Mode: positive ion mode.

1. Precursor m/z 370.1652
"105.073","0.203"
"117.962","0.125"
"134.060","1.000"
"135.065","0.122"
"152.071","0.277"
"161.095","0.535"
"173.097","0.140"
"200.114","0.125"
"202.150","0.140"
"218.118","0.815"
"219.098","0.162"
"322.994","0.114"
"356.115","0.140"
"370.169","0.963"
No confident match or formula. It comes off at 416 s.

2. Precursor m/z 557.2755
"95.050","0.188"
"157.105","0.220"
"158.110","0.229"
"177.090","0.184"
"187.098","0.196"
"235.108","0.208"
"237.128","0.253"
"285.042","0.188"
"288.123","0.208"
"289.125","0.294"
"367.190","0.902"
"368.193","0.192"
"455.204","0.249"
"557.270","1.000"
Tentative composition C29H42NaO9+. This scan alone may not settle the call. Confidence 0.78. It comes off at 403 s.
Structure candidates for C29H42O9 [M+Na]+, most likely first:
  esculentin B, C=CC(C)=CCC1(C)C(C)C(O)C(O)C23C(=CC(OC(=O)CC(C)C)CC12)C(OC(C)=O)OC3OC(C)=O (10%)
  something else (90%)
Peak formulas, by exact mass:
  m/z 95.050 C6H7O+
  m/z 187.098 C9H15O4+
  m/z 235.108 C15H16NaO+
  m/z 237.128 C17H17O+
  m/z 289.125 C11H22NaO7+
  m/z 557.270 precursor

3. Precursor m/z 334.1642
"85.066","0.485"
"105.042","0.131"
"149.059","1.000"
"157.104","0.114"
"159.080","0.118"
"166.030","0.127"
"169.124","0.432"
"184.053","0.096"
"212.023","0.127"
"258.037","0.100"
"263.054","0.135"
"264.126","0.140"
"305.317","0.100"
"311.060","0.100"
Tentative composition C18H24NO5+. Confidence 0.63. It comes off at 401 s.
Peak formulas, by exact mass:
  m/z 85.066 C5H9O+
  m/z 149.059 C9H9O2+
  m/z 159.080 C11H11O+

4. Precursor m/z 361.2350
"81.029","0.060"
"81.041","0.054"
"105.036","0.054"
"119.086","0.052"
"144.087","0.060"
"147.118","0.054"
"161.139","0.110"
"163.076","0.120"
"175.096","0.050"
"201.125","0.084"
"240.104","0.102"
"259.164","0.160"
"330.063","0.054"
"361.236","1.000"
Tentative composition C20H34NaO4+. This scan alone may not settle the call. It comes off at 392 s.

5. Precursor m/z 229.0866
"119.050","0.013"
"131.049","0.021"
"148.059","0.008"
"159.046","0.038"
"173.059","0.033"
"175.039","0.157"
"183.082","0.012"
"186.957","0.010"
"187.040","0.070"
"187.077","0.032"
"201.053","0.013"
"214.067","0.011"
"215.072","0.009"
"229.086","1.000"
Likely formula C14H12O3 ([M+H]+, ion C14H13O3+). Likely class: Coumarins and derivatives. Confidence 0.82. It comes off at 390 s.
Structure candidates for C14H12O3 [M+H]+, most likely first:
  Seselin, CC1(C)C=Cc2c(ccc3ccc(=O)oc23)O1 (9%)
  angenomalin, C=C(C)C1Cc2c(ccc3ccc(=O)oc23)O1 (7%)
  something else (84%)
Peak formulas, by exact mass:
  m/z 119.050 C8H7O+
  m/z 131.049 C9H7O+ (C5H6O2 lost)
  m/z 173.059 C11H9O2+ (C3H4O lost)
  m/z 175.039 C10H7O3+ (C4H6 lost)
  m/z 187.040 C11H7O3+ (C3H6 lost)
  m/z 201.053 C12H9O3+ (C2H4 lost)
  m/z 229.086 precursor

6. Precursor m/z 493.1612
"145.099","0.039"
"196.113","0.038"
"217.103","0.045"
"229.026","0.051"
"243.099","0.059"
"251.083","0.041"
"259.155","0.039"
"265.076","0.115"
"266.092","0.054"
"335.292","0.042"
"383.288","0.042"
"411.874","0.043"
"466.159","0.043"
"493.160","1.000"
Tentative composition C29H26NaO6+. This scan alone may not settle the call. It comes off at 412 s.

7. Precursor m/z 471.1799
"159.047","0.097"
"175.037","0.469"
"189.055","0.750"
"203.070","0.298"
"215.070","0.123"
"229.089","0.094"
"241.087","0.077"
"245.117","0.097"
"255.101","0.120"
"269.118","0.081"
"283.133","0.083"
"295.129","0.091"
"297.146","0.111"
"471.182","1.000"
Likely formula C29H26O6 ([M+H]+, ion C29H27O6+). Confidence 0.89. It comes off at 401 s.
Peak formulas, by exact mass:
  m/z 175.037 C10H7O3+
  m/z 189.055 C11H9O3+
  m/z 203.070 C12H11O3+
  m/z 215.070 C13H11O3+
  m/z 241.087 C15H13O3+
  m/z 245.117 C15H17O3+
  m/z 255.101 C16H15O3+
  m/z 269.118 C17H17O3+
  m/z 283.133 C18H19O3+
  m/z 297.146 C19H21O3+
  m/z 471.182 precursor

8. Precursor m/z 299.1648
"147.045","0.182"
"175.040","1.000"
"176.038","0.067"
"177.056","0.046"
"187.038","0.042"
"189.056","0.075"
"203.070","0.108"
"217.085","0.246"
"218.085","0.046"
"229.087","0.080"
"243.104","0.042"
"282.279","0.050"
[M+H]+ of C19H22O3; a weak lead is 8-geranylumbelliferone, CC(C)=CCCC(C)=CCc1c(O)ccc2ccc(=O)oc12 or something close to it. Confidence 0.54. It comes off at 415 s.
Structure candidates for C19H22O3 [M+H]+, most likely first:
  ostruthin, CC(C)=CCCC(C)=CCc1cc2ccc(=O)oc2cc1O (27%)
  8-geranylumbelliferone, CC(C)=CCCC(C)=CCc1c(O)ccc2ccc(=O)oc12 (20%)
  something else (53%)
Peak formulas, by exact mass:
  m/z 147.045 C9H7O2+
  m/z 175.040 C10H7O3+
  m/z 187.038 C11H7O3+
  m/z 189.056 C11H9O3+
  m/z 203.070 C12H11O3+ (C7H12 lost)
  m/z 217.085 C13H13O3+ (C6H10 lost)
  m/z 229.087 C14H13O3+ (C5H10 lost)

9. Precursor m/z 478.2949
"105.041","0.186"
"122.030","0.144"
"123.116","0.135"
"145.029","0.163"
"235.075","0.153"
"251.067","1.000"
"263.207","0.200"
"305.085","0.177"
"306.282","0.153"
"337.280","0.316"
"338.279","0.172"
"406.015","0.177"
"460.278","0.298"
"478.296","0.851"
A weak lead: LPE 18:2, C23H44NO7P, [M+H]+. This scan alone may not settle the call. Confidence 0.69. It comes off at 414 s.
Peak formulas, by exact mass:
  m/z 123.116 C9H15+
  m/z 145.029 C9H5O2+
  m/z 251.067 C9H16O6P+
  m/z 338.279 C17H41NO3P+
  m/z 460.278 C23H43NO6P+ (H2O lost)
  m/z 478.296 precursor

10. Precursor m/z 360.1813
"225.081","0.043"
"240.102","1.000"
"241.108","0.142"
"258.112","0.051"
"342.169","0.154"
Likely formula C20H25NO5 ([M+H]+, ion C20H26NO5+). Confidence 0.86. It comes off at 395 s.
Peak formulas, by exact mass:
  m/z 240.102 C15H14NO2+
  m/z 258.112 C15H16NO3+
  m/z 342.169 C20H24NO4+ (H2O lost)

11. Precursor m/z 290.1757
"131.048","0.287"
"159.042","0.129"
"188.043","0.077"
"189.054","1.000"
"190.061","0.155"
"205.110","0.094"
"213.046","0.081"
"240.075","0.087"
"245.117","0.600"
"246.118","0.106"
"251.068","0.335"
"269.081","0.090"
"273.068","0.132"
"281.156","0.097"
Tentative composition C17H24NO3+. Confidence 0.69. It comes off at 379 s.
Peak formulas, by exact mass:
  m/z 131.048 C9H7O+
  m/z 189.054 C11H9O3+
  m/z 245.117 C15H17O3+ (C2H7N lost)

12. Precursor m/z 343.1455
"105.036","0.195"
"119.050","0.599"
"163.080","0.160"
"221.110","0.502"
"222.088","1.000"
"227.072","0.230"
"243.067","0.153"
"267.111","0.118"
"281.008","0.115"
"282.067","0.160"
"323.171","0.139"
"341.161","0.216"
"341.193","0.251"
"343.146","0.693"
Precursor loses C6H12O6 to 163.080. It comes off at 377 s.

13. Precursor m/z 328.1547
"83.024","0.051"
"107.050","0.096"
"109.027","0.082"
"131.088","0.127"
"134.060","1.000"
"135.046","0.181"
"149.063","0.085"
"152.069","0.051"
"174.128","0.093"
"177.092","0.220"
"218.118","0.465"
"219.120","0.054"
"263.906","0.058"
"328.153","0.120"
Likely formula C19H21NO4 ([M+H]+, ion C19H22NO4+). This scan alone may not settle the call. Confidence 0.78. It comes off at 417 s.
Peak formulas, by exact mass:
  m/z 107.050 C7H7O+
  m/z 109.027 C6H5O2+
  m/z 134.060 C8H8NO+
  m/z 174.128 C12H16N+
  m/z 177.092 C11H13O2+
  m/z 218.118 C13H16NO2+
  m/z 328.153 precursor

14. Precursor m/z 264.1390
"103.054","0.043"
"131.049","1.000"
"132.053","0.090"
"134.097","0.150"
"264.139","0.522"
Likely formula C18H17NO ([M+H]+, ion C18H18NO+). Confidence 0.88. It comes off at 374 s.
Structure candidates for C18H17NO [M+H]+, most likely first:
  N-methyl-3-phenyl-N-[(Z)-2-phenylethenyl]prop-2-enamide, CN(C=Cc1ccccc1)C(=O)C=Cc1ccccc1 (49%)
  something else (51%)
Peak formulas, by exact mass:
  m/z 103.054 C8H7+
  m/z 131.049 C9H7O+
  m/z 134.097 C9H12N+
  m/z 264.139 precursor

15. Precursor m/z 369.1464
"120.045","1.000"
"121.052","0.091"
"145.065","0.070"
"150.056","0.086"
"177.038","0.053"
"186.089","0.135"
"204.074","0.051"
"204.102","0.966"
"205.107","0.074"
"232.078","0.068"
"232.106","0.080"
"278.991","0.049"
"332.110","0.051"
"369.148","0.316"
Likely formula C20H20N2O5 ([M+H]+, ion C20H21N2O5+). Confidence 0.73. It comes off at 370 s.
Peak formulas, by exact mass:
  m/z 120.045 C7H6NO+
  m/z 145.065 C10H9O+
  m/z 150.056 C8H8NO2+
  m/z 204.102 C12H14NO2+
  m/z 369.148 precursor

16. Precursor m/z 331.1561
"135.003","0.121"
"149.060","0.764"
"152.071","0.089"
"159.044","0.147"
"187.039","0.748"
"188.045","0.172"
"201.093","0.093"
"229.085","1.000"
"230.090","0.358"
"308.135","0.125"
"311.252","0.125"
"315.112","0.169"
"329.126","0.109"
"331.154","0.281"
Tentative composition C19H23O5+. Confidence 0.58. It comes off at 408 s.
Peak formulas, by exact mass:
  m/z 149.060 C9H9O2+
  m/z 159.044 C10H7O2+
  m/z 187.039 C11H7O3+
  m/z 229.085 C14H13O3+
  m/z 331.154 precursor

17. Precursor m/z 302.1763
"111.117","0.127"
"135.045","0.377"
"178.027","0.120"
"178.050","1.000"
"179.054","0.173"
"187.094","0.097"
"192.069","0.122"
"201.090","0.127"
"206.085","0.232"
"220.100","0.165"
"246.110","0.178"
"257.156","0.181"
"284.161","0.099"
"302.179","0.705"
Ranked ion formulas (unconfirmed): C18H24NO3+, score 0.48. Precursor loses CH3NO to 257.156. Low-mass fragments fit 111.117 C8H15+. It comes off at 402 s.

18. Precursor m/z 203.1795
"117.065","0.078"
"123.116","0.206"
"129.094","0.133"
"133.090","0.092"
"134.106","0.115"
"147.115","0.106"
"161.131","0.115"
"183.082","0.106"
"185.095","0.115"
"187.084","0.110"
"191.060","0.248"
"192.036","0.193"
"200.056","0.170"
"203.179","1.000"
Ion formula C15H23+; adduct and structure open. This scan alone may not settle the call. It comes off at 412 s.

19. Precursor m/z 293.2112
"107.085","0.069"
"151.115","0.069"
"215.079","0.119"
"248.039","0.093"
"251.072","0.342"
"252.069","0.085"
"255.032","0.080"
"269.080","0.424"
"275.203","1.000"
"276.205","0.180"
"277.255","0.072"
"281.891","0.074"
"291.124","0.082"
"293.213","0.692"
Ion formula C18H29O3+; adduct and structure open. It comes off at 387 s.

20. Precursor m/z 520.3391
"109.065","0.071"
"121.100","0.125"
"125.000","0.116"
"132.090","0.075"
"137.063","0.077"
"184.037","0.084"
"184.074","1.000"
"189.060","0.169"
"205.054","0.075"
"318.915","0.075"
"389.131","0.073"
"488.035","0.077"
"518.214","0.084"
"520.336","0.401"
Likely formula C26H50NO7P ([M+H]+, ion C26H51NO7P+). Confidence 0.79. It comes off at 411 s.
Peak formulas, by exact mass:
  m/z 109.065 C7H9O+
  m/z 121.100 C9H13+
  m/z 125.000 C2H6O4P+
  m/z 184.037 C4H11NO5P+
  m/z 520.336 precursor

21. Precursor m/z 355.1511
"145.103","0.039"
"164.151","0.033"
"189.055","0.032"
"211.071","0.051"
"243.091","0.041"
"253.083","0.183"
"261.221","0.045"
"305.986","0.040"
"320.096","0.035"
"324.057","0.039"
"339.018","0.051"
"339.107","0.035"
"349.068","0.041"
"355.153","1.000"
Ion formula C19H24NaO5+; adduct and structure open. Another ion of the same compound would help confirm this. It comes off at 420 s.

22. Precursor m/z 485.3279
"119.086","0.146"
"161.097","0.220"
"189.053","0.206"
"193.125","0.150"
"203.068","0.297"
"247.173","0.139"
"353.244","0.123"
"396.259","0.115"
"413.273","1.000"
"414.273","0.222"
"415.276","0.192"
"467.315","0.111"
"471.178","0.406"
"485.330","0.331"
Tentative composition C30H45O5+. Some main peaks are unassigned, so the spectrum may be mixed. It comes off at 402 s.

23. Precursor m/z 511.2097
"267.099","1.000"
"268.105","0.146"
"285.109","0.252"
Tentative composition C30H32NaO6+. Confidence 0.67. It comes off at 399 s.

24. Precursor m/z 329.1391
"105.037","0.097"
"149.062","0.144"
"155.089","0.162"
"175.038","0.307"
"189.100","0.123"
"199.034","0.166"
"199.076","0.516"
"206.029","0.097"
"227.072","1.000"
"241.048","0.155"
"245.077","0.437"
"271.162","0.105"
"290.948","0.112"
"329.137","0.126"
Likely formula C19H20O5 ([M+H]+, ion C19H21O5+). Likely class: Coumarins and derivatives. Confidence 0.81. It comes off at 394 s.
Peak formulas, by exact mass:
  m/z 175.038 C10H7O3+
  m/z 199.076 C13H11O2+
  m/z 227.072 C14H11O3+
  m/z 241.048 C14H9O4+ (C5H12O lost)
  m/z 329.137 precursor

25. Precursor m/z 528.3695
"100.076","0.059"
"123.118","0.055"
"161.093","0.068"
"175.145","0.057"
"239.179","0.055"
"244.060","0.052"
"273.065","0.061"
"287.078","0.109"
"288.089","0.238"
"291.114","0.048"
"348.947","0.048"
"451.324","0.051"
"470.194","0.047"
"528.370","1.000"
Low-mass fragments fit 123.118 C9H15+. It comes off at 388 s.

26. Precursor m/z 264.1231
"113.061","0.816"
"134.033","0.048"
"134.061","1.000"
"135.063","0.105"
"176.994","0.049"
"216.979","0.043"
Likely formula C14H17NO4 ([M+H]+, ion C14H18NO4+). Confidence 0.75. It comes off at 414 s.
Peak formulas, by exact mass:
  m/z 113.061 C6H9O2+
  m/z 134.061 C8H8NO+

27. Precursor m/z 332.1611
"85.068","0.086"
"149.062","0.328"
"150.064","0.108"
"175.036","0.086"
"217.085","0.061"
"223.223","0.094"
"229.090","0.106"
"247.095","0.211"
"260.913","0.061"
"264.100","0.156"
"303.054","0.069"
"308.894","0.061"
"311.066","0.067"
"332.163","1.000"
Ion formula C20H23NNaO2+; adduct and structure open. Another ion of the same compound would help confirm this. It comes off at 395 s.

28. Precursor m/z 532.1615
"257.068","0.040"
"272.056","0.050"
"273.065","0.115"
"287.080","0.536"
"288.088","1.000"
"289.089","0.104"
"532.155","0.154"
Likely formula C29H25NO9 ([M+H]+, ion C29H26NO9+). Confidence 0.77. It comes off at 383 s.
Structure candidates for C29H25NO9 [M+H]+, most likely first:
  COc1cc(O)c2c(=O)c3ccc(O)c(OC4c5c(ccc6ccc(=O)oc56)OC(C)(C)C4O)c3n(C)c2c1 (45%)
  something else (55%)
Peak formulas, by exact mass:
  m/z 272.056 C14H10NO5+
  m/z 288.088 C15H14NO5+
  m/z 532.155 precursor

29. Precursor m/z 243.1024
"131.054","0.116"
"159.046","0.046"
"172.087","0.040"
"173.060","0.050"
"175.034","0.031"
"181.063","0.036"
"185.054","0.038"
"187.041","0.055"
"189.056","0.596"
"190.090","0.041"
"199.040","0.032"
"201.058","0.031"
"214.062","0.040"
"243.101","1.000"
Ion formula C15H15O3+; adduct and structure open. This scan alone may not settle the call. Confidence 0.96. It comes off at 385 s.
Structure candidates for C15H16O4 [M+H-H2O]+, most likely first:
  Auraptenol, C=C(C)C(O)Cc1c(OC)ccc2ccc(=O)oc12 (18%)
  something else (82%)
Peak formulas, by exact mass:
  m/z 173.060 C11H9O2+ (C4H6O lost)
  m/z 181.063 C13H9O+ (C2H6O2 lost)
  m/z 189.056 C11H9O3+ (C4H6 lost)
  m/z 199.040 C12H7O3+ (C3H8 lost)
  m/z 243.101 precursor

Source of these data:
Organism or sample type: Citrus sinensis
MS platform: maXis 4G
Preparation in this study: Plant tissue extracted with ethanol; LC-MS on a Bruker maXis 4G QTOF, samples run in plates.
Material: Roots
Genotype: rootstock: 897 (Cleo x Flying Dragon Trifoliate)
Strain: Ruby Red
Health: Non-Survivor
Hlb disease rating: 1
Project: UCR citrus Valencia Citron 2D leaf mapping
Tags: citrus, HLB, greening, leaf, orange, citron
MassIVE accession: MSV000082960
